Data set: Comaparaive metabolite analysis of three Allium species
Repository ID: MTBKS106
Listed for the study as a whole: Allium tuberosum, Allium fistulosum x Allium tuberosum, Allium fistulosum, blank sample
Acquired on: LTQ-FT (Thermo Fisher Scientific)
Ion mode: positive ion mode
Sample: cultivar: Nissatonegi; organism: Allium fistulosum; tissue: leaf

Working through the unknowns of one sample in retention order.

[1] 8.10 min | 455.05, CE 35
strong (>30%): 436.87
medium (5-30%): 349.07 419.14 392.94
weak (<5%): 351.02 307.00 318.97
Likely inorganic or metal-containing ion. A better scan would help confirm this.

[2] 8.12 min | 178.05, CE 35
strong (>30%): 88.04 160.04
Tentative composition C6H12NO3S+. Class: Carboxylic acids and derivatives.
Chance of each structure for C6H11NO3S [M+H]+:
  2-amino-3-prop-2-enylsulfinylpropanoic acid, C=CC[S+]([O-])CC(N)C(=O)O 32%
  S-(1-Propenyl)-cysteine sulfoxide, CC=C[S+]([O-])CC(N)C(=O)O 15%
  5-methyl-1-oxido-1,4-thiazinan-1-ium-3-carboxylic acid, CC1C[S+]([O-])CC(C(=O)O)N1 4%
  not listed 49%

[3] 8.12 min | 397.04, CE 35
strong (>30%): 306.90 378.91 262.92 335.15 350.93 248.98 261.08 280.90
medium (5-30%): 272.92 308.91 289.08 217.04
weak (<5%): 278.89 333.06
Likely inorganic or metal-containing ion.

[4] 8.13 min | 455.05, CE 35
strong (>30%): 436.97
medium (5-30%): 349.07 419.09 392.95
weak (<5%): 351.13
Likely inorganic or metal-containing ion. A better scan would help confirm this.

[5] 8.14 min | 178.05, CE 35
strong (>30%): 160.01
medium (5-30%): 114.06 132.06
Tentative composition C6H12NO3S+. A better scan would help confirm this.

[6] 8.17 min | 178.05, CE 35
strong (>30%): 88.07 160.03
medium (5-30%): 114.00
Ion formula C6H12NO3S+; adduct and structure open. A better scan would help confirm this.

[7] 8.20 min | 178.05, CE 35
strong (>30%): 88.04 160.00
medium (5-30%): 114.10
Ion formula C6H12NO3S+; adduct and structure open. A better scan would help confirm this.

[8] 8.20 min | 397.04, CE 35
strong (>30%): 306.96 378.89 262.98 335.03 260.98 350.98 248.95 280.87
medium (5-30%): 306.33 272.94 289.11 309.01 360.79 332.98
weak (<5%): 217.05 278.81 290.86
Likely inorganic or metal-containing ion.

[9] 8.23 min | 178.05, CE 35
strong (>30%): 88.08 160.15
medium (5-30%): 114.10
Ion formula C6H12NO3S+; adduct and structure open. A better scan would help confirm this.

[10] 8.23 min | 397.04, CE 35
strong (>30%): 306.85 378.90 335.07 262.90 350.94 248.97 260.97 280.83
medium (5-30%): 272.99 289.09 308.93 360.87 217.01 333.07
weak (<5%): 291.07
Likely inorganic or metal-containing ion.

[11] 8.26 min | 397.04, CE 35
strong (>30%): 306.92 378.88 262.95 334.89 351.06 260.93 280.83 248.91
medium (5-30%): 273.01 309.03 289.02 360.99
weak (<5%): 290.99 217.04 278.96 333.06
Likely inorganic or metal-containing ion.

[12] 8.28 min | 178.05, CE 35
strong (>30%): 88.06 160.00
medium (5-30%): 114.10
Ion formula C6H12NO3S+; adduct and structure open. A better scan would help confirm this.

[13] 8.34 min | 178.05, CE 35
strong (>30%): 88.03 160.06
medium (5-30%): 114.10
Tentative composition C6H12NO3S+. A better scan would help confirm this.

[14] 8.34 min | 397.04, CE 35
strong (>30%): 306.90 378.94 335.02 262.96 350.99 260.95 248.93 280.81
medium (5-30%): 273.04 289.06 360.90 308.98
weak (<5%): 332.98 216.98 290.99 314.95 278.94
Likely inorganic or metal-containing ion.

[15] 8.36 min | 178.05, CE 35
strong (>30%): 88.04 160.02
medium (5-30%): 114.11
Tentative composition C6H12NO3S+. A better scan would help confirm this.

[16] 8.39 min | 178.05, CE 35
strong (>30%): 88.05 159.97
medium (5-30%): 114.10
Tentative composition C6H12NO3S+. A better scan would help confirm this.

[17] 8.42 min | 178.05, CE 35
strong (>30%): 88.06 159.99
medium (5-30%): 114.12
Tentative composition C6H12NO3S+. A better scan would help confirm this.

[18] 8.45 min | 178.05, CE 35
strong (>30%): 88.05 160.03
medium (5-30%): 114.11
Tentative composition C6H12NO3S+. A better scan would help confirm this.

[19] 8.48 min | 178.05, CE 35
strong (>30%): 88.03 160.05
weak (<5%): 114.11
Ion formula C6H12NO3S+; adduct and structure open. A better scan would help confirm this.
